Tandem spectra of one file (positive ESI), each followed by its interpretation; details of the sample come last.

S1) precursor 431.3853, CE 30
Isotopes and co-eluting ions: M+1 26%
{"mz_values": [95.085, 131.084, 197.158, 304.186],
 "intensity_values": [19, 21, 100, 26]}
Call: Ion formula probably C24H51N2O4+. A better scan would help confirm this. Some main peaks are unassigned, so the spectrum may be mixed. Elutes at 14.0 min.

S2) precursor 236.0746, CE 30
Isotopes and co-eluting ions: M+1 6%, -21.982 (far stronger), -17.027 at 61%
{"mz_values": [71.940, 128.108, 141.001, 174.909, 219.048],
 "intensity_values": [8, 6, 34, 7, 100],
 "assignment": ["", "", "C6H5O2S+", "", "C12H11O2S+"]}
Call: Ion formula probably C12H14NO2S+. Elutes at 14.0 min.

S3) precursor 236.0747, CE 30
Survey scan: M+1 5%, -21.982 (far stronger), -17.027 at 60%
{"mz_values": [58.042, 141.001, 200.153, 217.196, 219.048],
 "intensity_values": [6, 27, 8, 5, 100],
 "assignment": ["", "C6H5O2S+", "", "", "C12H11O2S+"]}
Call: Ion formula C12H14NO2S+; adduct and structure open. A better scan would help confirm this. Elutes at 13.9 min.

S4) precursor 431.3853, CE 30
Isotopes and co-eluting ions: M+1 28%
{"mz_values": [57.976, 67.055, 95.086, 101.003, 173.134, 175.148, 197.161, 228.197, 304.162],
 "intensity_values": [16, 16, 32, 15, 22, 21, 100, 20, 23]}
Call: Ion formula probably C24H51N2O4+. A better scan would help confirm this. Some main peaks are unassigned, so the spectrum may be mixed. Elutes at 14.1 min.

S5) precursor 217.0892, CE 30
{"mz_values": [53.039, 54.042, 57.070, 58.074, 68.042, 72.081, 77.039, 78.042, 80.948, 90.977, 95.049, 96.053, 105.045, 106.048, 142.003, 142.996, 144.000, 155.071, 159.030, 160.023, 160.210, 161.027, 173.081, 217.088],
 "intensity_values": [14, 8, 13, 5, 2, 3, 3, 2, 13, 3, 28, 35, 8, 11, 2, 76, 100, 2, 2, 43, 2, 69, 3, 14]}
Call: Losses from the precursor: C4H8 to 161.027. Low-mass fragments fit 95.049 C6H7O+, 57.070 C4H9+, 53.039 C4H5+. Elutes at 14.1 min.

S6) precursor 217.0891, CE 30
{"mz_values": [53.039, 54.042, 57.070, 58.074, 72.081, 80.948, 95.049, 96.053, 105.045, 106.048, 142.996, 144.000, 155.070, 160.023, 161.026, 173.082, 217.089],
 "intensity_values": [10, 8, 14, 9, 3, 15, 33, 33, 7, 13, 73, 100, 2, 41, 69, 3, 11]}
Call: Reads as magnesium adduct ion (MgC4H16N3O4Na+). Elutes at 13.9 min.

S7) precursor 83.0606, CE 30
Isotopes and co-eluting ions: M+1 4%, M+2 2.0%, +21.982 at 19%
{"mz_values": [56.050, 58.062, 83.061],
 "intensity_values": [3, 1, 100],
 "assignment": ["C3H6N+", "", "precursor"]}
Call: Likely formula C4H6N2 ([M+H]+, ion C4H7N2+). A better scan would help confirm this. Elutes at 14.0 min.
Possible structures for C4H6N2 [M+H]+ (probability): Fomepizole, Cc1cn[nH]c1, p=0.41; 4-methylimidazole, Cc1cnc[nH]1, p=0.07; 1-Methylimidazole, Cn1ccnc1, p=0.03; none of these, p=0.49

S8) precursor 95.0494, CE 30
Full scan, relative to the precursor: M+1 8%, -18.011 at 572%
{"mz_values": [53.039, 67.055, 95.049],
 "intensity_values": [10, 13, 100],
 "assignment": ["C4H5+", "C5H7+", "precursor"]}
Call: Likely formula C6H6O ([M+H]+, ion C6H7O+). Elutes at 14.0 min.
Possible structures for C6H6O [M+H]+ (probability): Phenol, Oc1ccccc1, p=0.41; bicyclo[2.2.0]hex-5-en-2-one, O=C1CC2C=CC12, p=0.04; none of these, p=0.55

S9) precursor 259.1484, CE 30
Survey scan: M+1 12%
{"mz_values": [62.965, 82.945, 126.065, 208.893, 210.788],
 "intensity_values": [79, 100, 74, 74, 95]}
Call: Reads as inorganic or metal-containing ion. A better scan would help confirm this. Elutes at 13.9 min.

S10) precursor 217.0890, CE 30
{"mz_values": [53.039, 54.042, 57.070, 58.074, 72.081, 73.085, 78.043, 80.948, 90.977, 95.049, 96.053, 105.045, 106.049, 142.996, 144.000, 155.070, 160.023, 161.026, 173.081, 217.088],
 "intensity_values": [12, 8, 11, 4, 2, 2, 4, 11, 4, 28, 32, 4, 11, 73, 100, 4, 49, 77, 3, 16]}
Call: Losses from the precursor: C4H8 to 161.026. Low-mass fragments fit 95.049 C6H7O+, 57.070 C4H9+, 53.039 C4H5+. Elutes at 14.0 min.

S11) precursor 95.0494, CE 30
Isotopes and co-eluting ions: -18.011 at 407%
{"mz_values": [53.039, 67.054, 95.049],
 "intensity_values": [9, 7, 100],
 "assignment": ["C4H5+", "C5H7+", "precursor"]}
Call: Likely formula C6H6O ([M+H]+, ion C6H7O+). Elutes at 14.0 min.
Possible structures for C6H6O [M+H]+ (probability): Phenol, Oc1ccccc1, p=0.41; bicyclo[2.2.0]hex-5-en-2-one, O=C1CC2C=CC12, p=0.04; none of these, p=0.55

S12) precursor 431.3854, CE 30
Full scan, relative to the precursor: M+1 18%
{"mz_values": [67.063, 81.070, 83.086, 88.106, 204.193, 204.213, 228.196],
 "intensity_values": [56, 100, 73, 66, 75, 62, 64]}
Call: Ion formula probably C24H51N2O4+. A better scan would help confirm this. Elutes at 14.1 min.

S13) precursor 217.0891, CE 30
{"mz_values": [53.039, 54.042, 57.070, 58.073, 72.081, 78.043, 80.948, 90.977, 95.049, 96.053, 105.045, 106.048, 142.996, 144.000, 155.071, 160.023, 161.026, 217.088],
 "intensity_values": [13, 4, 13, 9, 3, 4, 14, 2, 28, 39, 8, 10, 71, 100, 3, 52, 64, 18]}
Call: Losses from the precursor: C4H8 to 161.026. Low-mass fragments fit 95.049 C6H7O+, 57.070 C4H9+, 53.039 C4H5+. Elutes at 14.0 min.

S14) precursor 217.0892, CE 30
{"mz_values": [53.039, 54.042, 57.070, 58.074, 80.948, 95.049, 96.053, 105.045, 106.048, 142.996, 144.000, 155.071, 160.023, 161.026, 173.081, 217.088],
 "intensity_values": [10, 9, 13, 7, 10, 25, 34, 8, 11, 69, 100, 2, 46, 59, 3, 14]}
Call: Reads as magnesium adduct ion (MgC4H16N3O4Na+). Elutes at 14.2 min.

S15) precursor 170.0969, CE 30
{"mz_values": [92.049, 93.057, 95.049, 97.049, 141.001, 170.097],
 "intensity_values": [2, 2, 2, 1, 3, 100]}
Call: Ion formula C12H12N+; adduct and structure open. Elutes at 14.0 min.

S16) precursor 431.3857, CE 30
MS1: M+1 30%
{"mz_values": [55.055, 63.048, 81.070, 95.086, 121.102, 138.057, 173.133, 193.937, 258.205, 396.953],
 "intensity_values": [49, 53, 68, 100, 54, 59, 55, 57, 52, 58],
 "assignment": ["C4H7+", "", "C6H9+", "C7H11+", "C9H13+", "", "C13H17+", "", "", ""]}
Call: Ion formula probably C24H51N2O4+. A better scan would help confirm this. Elutes at 14.0 min.

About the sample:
Organism or sample type: Homo sapiens
Acquired on: Thermo Q Exactive Plus Orbitrap
Run details: method: HILIC, positive mode; time: time point 1; material: jejunum lumen supernatant; factor: Time point 1
Study: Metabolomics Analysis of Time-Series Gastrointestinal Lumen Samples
